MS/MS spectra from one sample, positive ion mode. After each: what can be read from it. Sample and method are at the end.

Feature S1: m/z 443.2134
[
102.0550 [0.96] [C4H8NO2+]
116.0706 [0.10] [C5H10NO2+]
129.0657 [0.05] [C5H9N2O2+]
129.1024 [0.29] [C6H13N2O+]
130.0500 [0.09] [C5H8NO3+]
130.0865 [0.10] [C6H12NO2+]
141.0656 [0.06] [C6H9N2O2+]
147.0766 [0.06] [C5H11N2O3+]
155.0816 [0.10] [C7H11N2O2+]
189.0869 [0.15] [C7H13N2O4+]
197.1286 [1.00] [C10H17N2O2+]
198.1321 [0.07]
201.0871 [0.98] [C8H13N2O4+]
202.0908 [0.07]
215.1391 [0.50] [C10H19N2O3+]
219.0978 [0.10] [C8H15N2O5+]
225.1237 [0.52] [C11H17N2O3+]
226.1272 [0.06]
230.0776 [0.06] [C8H12N3O5+]
245.1133 [0.07] [C10H17N2O5+]
262.1288 [0.20] [C11H20NO6+]
263.1319 [0.06]
313.1506 [0.06] [C13H21N4O5+]
326.1711 [0.14] [C15H24N3O5+]
342.1660 [0.09] [C15H24N3O6+]
354.1665 [0.11] [C16H24N3O6+]
400.2557 [0.06]
425.2019 [0.05] [C19H29N4O7+]
]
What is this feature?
Ion formula probably C19H31N4O8+. Elutes at 0.9 min.
Chance of each structure for C19H30N4O8 [M+H]+: CCC(C)C(NC(=O)C1CCC(=O)N1)C(=O)NC(CCC(=O)O)C(=O)NC(C)C(=O)O (in silico) (0.08); CC(C)CC(NC(=O)C1CCC(=O)N1)C(=O)NC(CCC(=O)O)C(=O)NC(C)C(=O)O (in silico) (0.04); other (0.88)

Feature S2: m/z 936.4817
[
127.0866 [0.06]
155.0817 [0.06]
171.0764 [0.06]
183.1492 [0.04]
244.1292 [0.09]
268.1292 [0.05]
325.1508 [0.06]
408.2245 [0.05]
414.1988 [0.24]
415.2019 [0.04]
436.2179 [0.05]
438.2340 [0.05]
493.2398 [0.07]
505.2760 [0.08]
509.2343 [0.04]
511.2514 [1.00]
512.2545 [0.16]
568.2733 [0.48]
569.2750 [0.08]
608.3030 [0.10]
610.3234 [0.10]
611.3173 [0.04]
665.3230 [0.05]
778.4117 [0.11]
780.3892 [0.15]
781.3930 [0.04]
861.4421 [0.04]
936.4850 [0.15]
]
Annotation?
Low-mass fragments fit 171.0764 C7H11N2O3+, 155.0817 C7H11N2O2+, 127.0866 C6H11N2O+. Elutes at 2.2 min.

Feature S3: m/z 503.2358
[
102.0550 [0.17] [C4H8NO2+]
110.0714 [0.05] [C5H8N3+]
116.0706 [0.08] [C5H10NO2+]
120.0808 [0.04]
129.1023 [0.15] [C6H13N2O+]
130.0500 [0.04] [C5H8NO3+]
132.1021 [0.04] [C6H14NO2+]
144.0656 [0.06] [C6H10NO3+]
147.1129 [0.04]
148.0605 [0.04]
172.0606 [0.21] [C7H10NO4+]
197.1285 [0.05] [C10H17N2O2+]
201.0871 [0.42] [C8H13N2O4+]
212.0922 [0.06] [C10H14NO4+]
215.1029 [0.06] [C9H15N2O4+]
215.1392 [0.41] [C10H19N2O3+]
219.0977 [0.06] [C8H15N2O5+]
226.1078 [0.05] [C11H16NO4+]
243.1342 [1.00] [C11H19N2O4+]
244.1386 [0.06]
245.1135 [0.14] [C10H17N2O5+]
257.1500 [0.04] [C12H21N2O4+]
261.1447 [0.05] [C11H21N2O5+]
285.1447 [0.41] [C13H21N2O5+]
286.1490 [0.03]
314.1712 [0.04]
332.1821 [0.05] [C14H26N3O6+]
460.2438 [0.06]
]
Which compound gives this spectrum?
Ion formula probably C21H35N4O10+. Elutes at 2.3 min.
Chance of each structure for C21H34N4O10 [M+H]+: CCC(C)C(NC(C)=O)C(=O)NC(CCC(=O)O)C(=O)NC(C(=O)NC(C=O)CC(=O)O)C(C)O (0.38); other (0.62)

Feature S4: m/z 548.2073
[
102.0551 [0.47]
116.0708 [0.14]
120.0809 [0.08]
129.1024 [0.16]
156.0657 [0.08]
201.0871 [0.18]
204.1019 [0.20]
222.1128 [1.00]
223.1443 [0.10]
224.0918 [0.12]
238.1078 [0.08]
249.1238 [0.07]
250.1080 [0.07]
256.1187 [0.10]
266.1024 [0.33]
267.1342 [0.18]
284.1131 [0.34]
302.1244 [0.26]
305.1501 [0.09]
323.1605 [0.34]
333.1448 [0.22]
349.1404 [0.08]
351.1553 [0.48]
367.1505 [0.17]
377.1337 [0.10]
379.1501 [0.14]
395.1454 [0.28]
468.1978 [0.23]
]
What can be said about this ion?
Low-mass fragments fit 156.0657 C7H10NO3+, 129.1024 C6H13N2O+, 120.0809 C8H10N+, 116.0708 C5H10NO2+, 102.0551 C4H8NO2+. Ranked ion formulas (unconfirmed): C22H34N3O13+ (score 0.26, explains 97%). Elutes at 2.5 min.

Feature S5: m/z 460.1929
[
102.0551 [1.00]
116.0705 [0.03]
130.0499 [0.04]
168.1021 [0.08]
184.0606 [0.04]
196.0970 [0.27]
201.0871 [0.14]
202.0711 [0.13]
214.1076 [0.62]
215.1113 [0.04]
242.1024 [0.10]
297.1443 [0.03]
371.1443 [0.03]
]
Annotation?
Ranked ion formulas (unconfirmed): C19H30N3O10+ (score 0.74, explains 96%). Top candidate: [M+H]+ of C19H29N3O10. Under C19H30N3O10+: assigned ions: 242.1024 C11H16NO5+, 214.1076 C10H16NO4+, 202.0711 C8H12NO5+, 201.0871 C8H13N2O4+, 196.0970 C10H14NO3+, 168.1021 C9H14NO2+, 102.0551 C4H8NO2+. Elutes at 2.9 min.

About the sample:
Source: Streptomyces sp. OK885
Mass spectrometer: Q Exactive
Medium: R2A
Method: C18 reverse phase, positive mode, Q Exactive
Extract: methanol-water (1:1)
Strain: Streptomyces sp. OK885
Material: culture supernatant
Study: Populus trees 153 microbial isolates
Accession: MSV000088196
